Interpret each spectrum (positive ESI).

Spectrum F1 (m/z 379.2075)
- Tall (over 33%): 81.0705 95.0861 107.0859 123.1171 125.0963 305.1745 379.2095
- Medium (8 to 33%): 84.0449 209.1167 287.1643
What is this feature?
Tentative composition C19H32NaO6+. Another ion of the same compound would help confirm this. Confidence 0.61. RT = 4.4 min.
Annotated peaks: m/z 379.2095 C19H32NaO6+ precursor; m/z 305.1745 C18H25O4+; m/z 287.1643 C18H23O3+; m/z 209.1167 C12H17O3+; m/z 125.0963 C8H13O+; m/z 123.1171 C9H15+; m/z 107.0859 C8H11+; m/z 95.0861 C7H11+; m/z 81.0705 C6H9+

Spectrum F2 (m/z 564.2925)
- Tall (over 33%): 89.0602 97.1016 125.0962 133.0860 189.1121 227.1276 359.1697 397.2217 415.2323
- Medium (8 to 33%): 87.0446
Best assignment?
By mass alone: 125.0962 C8H13O+, 97.1016 C7H13+, 89.0602 C4H9O2+, 87.0446 C4H7O2+. Often a marker: 89.0602 (polyethylene glycol unit); isomers are possible. Formula candidates: C31H43NNaO7+ (score 0.12, explains 94%). RT = 4.4 min

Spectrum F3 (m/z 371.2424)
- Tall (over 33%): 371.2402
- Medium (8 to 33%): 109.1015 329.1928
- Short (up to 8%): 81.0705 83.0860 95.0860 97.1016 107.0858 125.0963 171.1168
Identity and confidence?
Tentative composition C18H36NaO6+. This scan alone may not settle the call. Confidence 0.75. RT = 4.2 min.
Annotated peaks: m/z 371.2402 C18H36NaO6+ precursor; m/z 329.1928 C15H30NaO6+; m/z 171.1168 C13H15+; m/z 125.0963 C8H13O+; m/z 109.1015 C8H13+; m/z 107.0858 C8H11+; m/z 97.1016 C7H13+; m/z 95.0860 C7H11+; m/z 83.0860 C6H11+; m/z 81.0705 C6H9+

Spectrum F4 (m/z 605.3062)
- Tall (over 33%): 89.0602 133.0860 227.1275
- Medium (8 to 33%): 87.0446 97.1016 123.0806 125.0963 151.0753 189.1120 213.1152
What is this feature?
By mass alone: 125.0963 C8H13O+, 123.0806 C8H11O+, 97.1016 C7H13+, 89.0602 C4H9O2+, 87.0446 C4H7O2+. Often a marker: 89.0602 (polyethylene glycol unit); isomers are possible. Formula candidates: C31H45N2O10+ (score 0.11, explains 100%). RT = 4.2 min

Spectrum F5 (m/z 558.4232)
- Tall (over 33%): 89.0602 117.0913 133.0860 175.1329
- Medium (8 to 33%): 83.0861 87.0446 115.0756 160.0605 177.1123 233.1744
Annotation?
[M+NH4]+ of C27H56O10; best candidate, uncertain: PPG (9), CC(O)COC(C)COC(C)COC(C)COC(C)COC(C)COC(C)COC(C)COC(C)CO. This scan alone may not settle the call. Confidence 0.69. RT = 4.2 min.
Ranked candidates for C27H56O10 [M+NH4]+: 69% PPG (9), CC(O)COC(C)COC(C)COC(C)COC(C)COC(C)COC(C)COC(C)COC(C)CO; 31% other
Annotated peaks: m/z 233.1744 C12H25O4+; m/z 177.1123 C8H17O4+; m/z 175.1329 C9H19O3+; m/z 160.0605 C6H10NO4+; m/z 117.0913 C6H13O2+; m/z 115.0756 C6H11O2+; m/z 89.0602 C4H9O2+; m/z 87.0446 C4H7O2+; m/z 83.0861 C6H11+

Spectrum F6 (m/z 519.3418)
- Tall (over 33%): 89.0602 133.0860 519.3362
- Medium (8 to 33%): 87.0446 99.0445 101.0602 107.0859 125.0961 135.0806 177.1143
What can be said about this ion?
Formula candidates: C29H47N2O6+ (score 0.67, explains 100%). If right, neutral C29H46N2O6, [M+H]+. Assuming C29H47N2O6+: peaks explained: 135.0806 C9H11O+, 125.0961 C8H13O+, 107.0859 C8H11+, 101.0602 C5H9O2+, 99.0445 C5H7O2+, 87.0446 C4H7O2+. RT = 4.3 min

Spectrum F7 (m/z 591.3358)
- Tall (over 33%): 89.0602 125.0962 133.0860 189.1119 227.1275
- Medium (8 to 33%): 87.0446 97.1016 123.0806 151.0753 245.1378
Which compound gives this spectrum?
Formula candidates: C29H51O12+ (score 0.51, explains 100%). If right, neutral C29H50O12, [M+H]+. Assuming C29H51O12+: fragment formulas: 245.1378 C12H21O5+, 227.1275 C12H19O4+, 189.1119 C9H17O4+, 151.0753 C9H11O2+, 125.0962 C8H13O+, 123.0806 C8H11O+, 97.1016 C7H13+, 89.0602 C4H9O2+, 87.0446 C4H7O2+. RT = 4.3 min

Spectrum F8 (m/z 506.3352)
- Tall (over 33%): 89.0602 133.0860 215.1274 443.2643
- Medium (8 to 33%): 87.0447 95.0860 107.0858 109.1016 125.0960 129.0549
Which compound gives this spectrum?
By mass alone: 129.0549 C6H9O3+, 109.1016 C8H13+, 107.0858 C8H11+, 95.0860 C7H11+, 89.0602 C4H9O2+, 87.0447 C4H7O2+. Often a marker: 89.0602 (polyethylene glycol unit); isomers are possible. RT = 4.5 min

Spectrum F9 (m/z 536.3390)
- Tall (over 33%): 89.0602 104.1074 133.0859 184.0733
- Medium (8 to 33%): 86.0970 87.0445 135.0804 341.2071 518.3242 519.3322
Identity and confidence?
By mass alone: 104.1074 C5H14NO+, 89.0602 C4H9O2+, 87.0445 C4H7O2+, 86.0970 C5H12N+. Often a marker: 104.1074 (choline), 89.0602 (polyethylene glycol unit); isomers are possible. RT = 4.4 min

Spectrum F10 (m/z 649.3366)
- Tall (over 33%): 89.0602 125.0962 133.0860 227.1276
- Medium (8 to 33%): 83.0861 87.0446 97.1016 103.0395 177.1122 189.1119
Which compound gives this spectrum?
Formula candidates: C38H49O9+ (score 0.58, explains 97%). If right, neutral C38H48O9, [M+H]+. Assuming C38H49O9+: fragments: 227.1276 C12H19O4+, 189.1119 C9H17O4+, 125.0962 C8H13O+, 103.0395 C4H7O3+, 97.1016 C7H13+, 87.0446 C4H7O2+, 83.0861 C6H11+. RT = 4.4 min

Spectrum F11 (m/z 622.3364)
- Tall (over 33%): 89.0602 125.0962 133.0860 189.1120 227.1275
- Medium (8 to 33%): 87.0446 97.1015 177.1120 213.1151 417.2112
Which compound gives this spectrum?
By mass alone: 97.1015 C7H13+, 89.0602 C4H9O2+, 87.0446 C4H7O2+. Often a marker: 89.0602 (polyethylene glycol unit); isomers are possible. RT = 4.4 min

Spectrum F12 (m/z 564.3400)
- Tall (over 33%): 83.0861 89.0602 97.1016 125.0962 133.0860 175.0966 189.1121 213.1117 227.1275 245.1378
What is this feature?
Tentative composition C27H50NO11+. RT = 4.5 min.
Annotated peaks: m/z 245.1378 C12H21O5+; m/z 227.1275 C12H19O4+; m/z 213.1117 C11H17O4+; m/z 189.1121 C9H17O4+; m/z 175.0966 C8H15O4+; m/z 125.0962 C8H13O+; m/z 97.1016 C7H13+; m/z 89.0602 C4H9O2+; m/z 83.0861 C6H11+

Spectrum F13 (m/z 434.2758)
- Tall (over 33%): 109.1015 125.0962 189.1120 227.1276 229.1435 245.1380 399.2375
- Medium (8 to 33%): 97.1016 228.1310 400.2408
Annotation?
Ion C21H40NO8+, likely [M+NH4]+ of C21H36O8; structure open. Confidence 0.99. RT = 4.4 min.
Annotated peaks: m/z 399.2375 C21H35O7+; m/z 245.1380 C12H21O5+; m/z 229.1435 C12H21O4+; m/z 227.1276 C12H19O4+; m/z 189.1120 C9H17O4+; m/z 125.0962 C8H13O+; m/z 109.1015 C8H13+; m/z 97.1016 C7H13+

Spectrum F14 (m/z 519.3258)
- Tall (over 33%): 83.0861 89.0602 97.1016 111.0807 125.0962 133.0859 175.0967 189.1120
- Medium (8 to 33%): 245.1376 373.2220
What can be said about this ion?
By mass alone: 111.0807 C7H11O+, 97.1016 C7H13+, 89.0602 C4H9O2+, 83.0861 C6H11+. Often a marker: 89.0602 (polyethylene glycol unit); isomers are possible. Formula candidates: C25H47N2O9+ (score 0.13, explains 92%). RT = 4.3 min

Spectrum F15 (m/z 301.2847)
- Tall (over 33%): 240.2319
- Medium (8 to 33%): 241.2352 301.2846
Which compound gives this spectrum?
Likely lauramidopropyl dimethylamine oxide, CCCCCCCCCCCC(=O)NCCC[N+](C)(C)[O-] or a close isomer (C17H36N2O2, [M+H]+). Likely class: Fatty Acyls. Confidence 0.76. RT = 4.4 min.
Ranked candidates for C17H36N2O2 [M+H]+: 76% lauramidopropyl dimethylamine oxide, CCCCCCCCCCCC(=O)NCCC[N+](C)(C)[O-]; 24% other
Annotated peaks: m/z 301.2846 C17H37N2O2+ precursor; m/z 240.2319 C15H30NO+

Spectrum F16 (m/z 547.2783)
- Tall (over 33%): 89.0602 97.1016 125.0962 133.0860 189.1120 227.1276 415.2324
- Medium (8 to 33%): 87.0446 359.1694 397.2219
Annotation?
By mass alone: 97.1016 C7H13+, 89.0602 C4H9O2+, 87.0446 C4H7O2+. Often a marker: 89.0602 (polyethylene glycol unit); isomers are possible. Formula candidates: C25H44N2O9P+ (score 0.12, explains 97%). RT = 4.3 min

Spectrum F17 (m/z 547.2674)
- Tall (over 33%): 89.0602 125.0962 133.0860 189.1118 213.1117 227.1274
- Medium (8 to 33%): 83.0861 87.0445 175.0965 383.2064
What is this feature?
By mass alone: 89.0602 C4H9O2+, 87.0445 C4H7O2+, 83.0861 C6H11+. Often a marker: 89.0602 (polyethylene glycol unit); isomers are possible. Formula candidates: C25H43N2O9S+ (score 0.08, explains 100%). RT = 4.3 min

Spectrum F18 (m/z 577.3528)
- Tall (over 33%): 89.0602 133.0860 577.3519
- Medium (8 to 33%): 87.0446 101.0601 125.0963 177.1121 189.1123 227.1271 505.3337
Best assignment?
By mass alone: 125.0963 C8H13O+, 101.0601 C5H9O2+, 89.0602 C4H9O2+, 87.0446 C4H7O2+. Often a marker: 89.0602 (polyethylene glycol unit); isomers are possible. RT = 4.3 min

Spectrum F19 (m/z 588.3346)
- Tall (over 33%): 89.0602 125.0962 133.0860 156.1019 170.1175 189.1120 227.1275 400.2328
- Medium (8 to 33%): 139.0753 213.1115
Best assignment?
Tentative composition C29H50NO11+. Confidence 0.59. RT = 4.4 min.
Annotated peaks: m/z 400.2328 C20H34NO7+; m/z 227.1275 C12H19O4+; m/z 213.1115 C11H17O4+; m/z 189.1120 C9H17O4+; m/z 170.1175 C9H16NO2+; m/z 156.1019 C8H14NO2+; m/z 139.0753 C8H11O2+; m/z 125.0962 C8H13O+; m/z 89.0602 C4H9O2+

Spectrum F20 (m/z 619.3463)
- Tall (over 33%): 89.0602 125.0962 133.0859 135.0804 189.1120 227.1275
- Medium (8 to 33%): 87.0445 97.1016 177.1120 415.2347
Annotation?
Formula candidates: C34H51O10+ (score 0.61, explains 97%). If right, neutral C34H50O10, [M+H]+. Assuming C34H51O10+: fragment formulas: 415.2347 C21H35O8+, 227.1275 C12H19O4+, 189.1120 C9H17O4+, 135.0804 C9H11O+, 125.0962 C8H13O+, 97.1016 C7H13+, 87.0445 C4H7O2+. RT = 4.4 min

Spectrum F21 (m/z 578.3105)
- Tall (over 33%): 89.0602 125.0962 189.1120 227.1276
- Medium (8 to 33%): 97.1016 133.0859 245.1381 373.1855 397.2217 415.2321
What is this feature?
By mass alone: 97.1016 C7H13+, 89.0602 C4H9O2+. Often a marker: 89.0602 (polyethylene glycol unit); isomers are possible. Formula candidates: C27H49NO10P+ (score 0.17, explains 96%). RT = 4.5 min

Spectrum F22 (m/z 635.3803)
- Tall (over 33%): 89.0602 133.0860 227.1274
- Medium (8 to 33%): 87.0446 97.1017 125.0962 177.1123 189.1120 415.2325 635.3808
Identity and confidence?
[M+H]+ of C28H58O15; best candidate, uncertain: HO-PEG14-OH, OCCOCCOCCOCCOCCOCCOCCOCCOCCOCCOCCOCCOCCOCCO. This scan alone may not settle the call. Confidence 0.67. RT = 4.3 min.
Ranked candidates for C28H58O15 [M+H]+: 67% HO-PEG14-OH, OCCOCCOCCOCCOCCOCCOCCOCCOCCOCCOCCOCCOCCOCCO; 33% other
Annotated peaks: m/z 635.3808 C28H59O15+ precursor; m/z 227.1274 C12H19O4+; m/z 189.1120 C9H17O4+; m/z 177.1123 C8H17O4+; m/z 125.0962 C8H13O+; m/z 97.1017 C7H13+; m/z 89.0602 C4H9O2+; m/z 87.0446 C4H7O2+

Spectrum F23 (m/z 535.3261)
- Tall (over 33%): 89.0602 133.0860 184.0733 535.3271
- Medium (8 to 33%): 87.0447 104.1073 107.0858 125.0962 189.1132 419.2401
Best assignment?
By mass alone: 107.0858 C8H11+, 104.1073 C5H14NO+, 89.0602 C4H9O2+, 87.0447 C4H7O2+. Often a marker: 104.1073 (choline), 89.0602 (polyethylene glycol unit); isomers are possible. RT = 4.3 min

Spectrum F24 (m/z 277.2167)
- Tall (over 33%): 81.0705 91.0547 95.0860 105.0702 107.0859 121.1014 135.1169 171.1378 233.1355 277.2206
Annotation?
By mass alone: 135.1169 C10H15+, 121.1014 C9H13+, 107.0859 C8H11+, 105.0702 C8H9+, 95.0860 C7H11+, 91.0547 C7H7+, 81.0705 C6H9+. Often a marker: 91.0547 (benzyl or tropylium); isomers are possible. RT = 4.3 min

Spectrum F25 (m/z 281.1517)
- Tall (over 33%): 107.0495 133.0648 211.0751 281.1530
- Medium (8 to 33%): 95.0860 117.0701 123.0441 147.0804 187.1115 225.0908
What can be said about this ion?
Ion C19H21O2+, likely [M+H]+ of C19H20O2; structure open. Confidence 0.84. RT = 4.3 min.
Ranked candidates for C19H20O2 [M+H]+: 46% Oc1ccc2cc1Oc1ccc(cc1)CCCC=CCC2; 54% other
Annotated peaks: m/z 281.1530 C19H21O2+ precursor; m/z 225.0908 C15H13O2+; m/z 211.0751 C14H11O2+; m/z 187.1115 C13H15O+; m/z 147.0804 C10H11O+; m/z 133.0648 C9H9O+; m/z 123.0441 C7H7O2+; m/z 117.0701 C9H9+; m/z 107.0495 C7H7O+; m/z 95.0860 C7H11+

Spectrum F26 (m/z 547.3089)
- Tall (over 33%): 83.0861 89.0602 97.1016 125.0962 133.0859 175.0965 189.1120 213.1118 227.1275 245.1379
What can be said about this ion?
Tentative composition C27H47O11+. RT = 4.5 min.
Annotated peaks: m/z 245.1379 C12H21O5+; m/z 227.1275 C12H19O4+; m/z 213.1118 C11H17O4+; m/z 189.1120 C9H17O4+; m/z 175.0965 C8H15O4+; m/z 125.0962 C8H13O+; m/z 97.1016 C7H13+; m/z 89.0602 C4H9O2+; m/z 83.0861 C6H11+

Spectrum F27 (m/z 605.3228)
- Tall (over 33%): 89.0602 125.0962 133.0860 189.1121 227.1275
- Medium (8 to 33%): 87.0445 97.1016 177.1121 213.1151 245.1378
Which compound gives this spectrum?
By mass alone: 97.1016 C7H13+, 89.0602 C4H9O2+, 87.0445 C4H7O2+. Often a marker: 89.0602 (polyethylene glycol unit); isomers are possible. RT = 4.3 min

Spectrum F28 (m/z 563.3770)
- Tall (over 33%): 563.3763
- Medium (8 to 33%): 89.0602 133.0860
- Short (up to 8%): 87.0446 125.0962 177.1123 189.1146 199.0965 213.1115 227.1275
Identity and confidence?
[M+Na]+ of C27H56O10; best candidate, uncertain: PPG (9), CC(O)COC(C)COC(C)COC(C)COC(C)COC(C)COC(C)COC(C)COC(C)CO. Another ion of the same compound would help confirm this. Confidence 0.59. RT = 4.2 min.
Annotated peaks: m/z 563.3763 C27H56NaO10+ precursor; m/z 227.1275 C12H19O4+; m/z 213.1115 C11H17O4+; m/z 199.0965 C10H15O4+; m/z 177.1123 C8H17O4+; m/z 125.0962 C8H13O+; m/z 89.0602 C4H9O2+; m/z 87.0446 C4H7O2+

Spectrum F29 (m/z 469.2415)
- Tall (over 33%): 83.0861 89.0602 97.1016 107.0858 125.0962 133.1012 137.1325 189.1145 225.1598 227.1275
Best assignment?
By mass alone: 137.1325 C10H17+, 107.0858 C8H11+, 97.1016 C7H13+, 89.0602 C4H9O2+, 83.0861 C6H11+. Often a marker: 89.0602 (polyethylene glycol unit); isomers are possible. RT = 4.3 min

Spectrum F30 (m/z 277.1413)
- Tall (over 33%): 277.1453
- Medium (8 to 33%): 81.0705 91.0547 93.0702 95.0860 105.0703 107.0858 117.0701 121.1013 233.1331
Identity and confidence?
By mass alone: 121.1013 C9H13+, 107.0858 C8H11+, 105.0703 C8H9+, 95.0860 C7H11+, 93.0702 C7H9+, 91.0547 C7H7+, 81.0705 C6H9+. Often a marker: 91.0547 (benzyl or tropylium); isomers are possible. RT = 4.3 min

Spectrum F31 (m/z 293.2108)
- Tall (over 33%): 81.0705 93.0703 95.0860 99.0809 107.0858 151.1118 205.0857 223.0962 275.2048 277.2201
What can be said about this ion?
Ion C18H29O3+, likely [M+H]+ of C18H28O3; structure open. Confidence 0.94. RT = 4.3 min.
Annotated peaks: m/z 151.1118 C10H15O+; m/z 107.0858 C8H11+; m/z 99.0809 C6H11O+; m/z 95.0860 C7H11+; m/z 93.0703 C7H9+; m/z 81.0705 C6H9+

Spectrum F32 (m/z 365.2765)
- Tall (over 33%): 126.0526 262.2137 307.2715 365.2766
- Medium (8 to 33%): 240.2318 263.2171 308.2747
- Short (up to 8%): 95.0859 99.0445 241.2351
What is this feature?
Likely Lauramidopropyl betaine, CCCCCCCCCCCC(=O)NCCC[N+](C)(C)CC(=O)[O-] or a close isomer (C19H38N2O3, [M+Na]+). Confidence 0.83. RT = 4.3 min.
Ranked candidates for C19H38N2O3 [M+Na]+: 83% Lauramidopropyl betaine, CCCCCCCCCCCC(=O)NCCC[N+](C)(C)CC(=O)[O-]; 17% other
Annotated peaks: m/z 365.2766 C19H38N2NaO3+ precursor; m/z 307.2715 C17H36N2NaO+; m/z 262.2137 C15H29NNaO+; m/z 240.2318 C15H30NO+; m/z 126.0526 C4H9NNaO2+; m/z 99.0445 C5H7O2+; m/z 95.0859 C7H11+

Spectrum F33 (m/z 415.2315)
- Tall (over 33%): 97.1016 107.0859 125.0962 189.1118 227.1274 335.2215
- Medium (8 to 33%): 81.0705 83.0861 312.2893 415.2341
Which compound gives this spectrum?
Tentative composition C21H35O8+. This scan alone may not settle the call. Confidence 0.88. RT = 4.5 min.
Annotated peaks: m/z 415.2341 C21H35O8+ precursor; m/z 335.2215 C20H31O4+; m/z 227.1274 C12H19O4+; m/z 189.1118 C9H17O4+; m/z 125.0962 C8H13O+; m/z 107.0859 C8H11+; m/z 97.1016 C7H13+; m/z 83.0861 C6H11+; m/z 81.0705 C6H9+

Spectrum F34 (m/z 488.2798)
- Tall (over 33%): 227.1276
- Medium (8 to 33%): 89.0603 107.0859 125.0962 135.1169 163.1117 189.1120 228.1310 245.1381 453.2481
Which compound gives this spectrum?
By mass alone: 135.1169 C10H15+, 125.0962 C8H13O+, 107.0859 C8H11+, 89.0603 C4H9O2+. Often a marker: 89.0603 (polyethylene glycol unit); isomers are possible. RT = 4.5 min

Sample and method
Source given for the study: environmental samples
Acquired on: Q Exactive
Preparation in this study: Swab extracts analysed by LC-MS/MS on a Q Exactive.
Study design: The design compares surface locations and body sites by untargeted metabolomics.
Sample metadata: material: car surface swab; area: driver
Title: MS Human habitat Group 3
Accession: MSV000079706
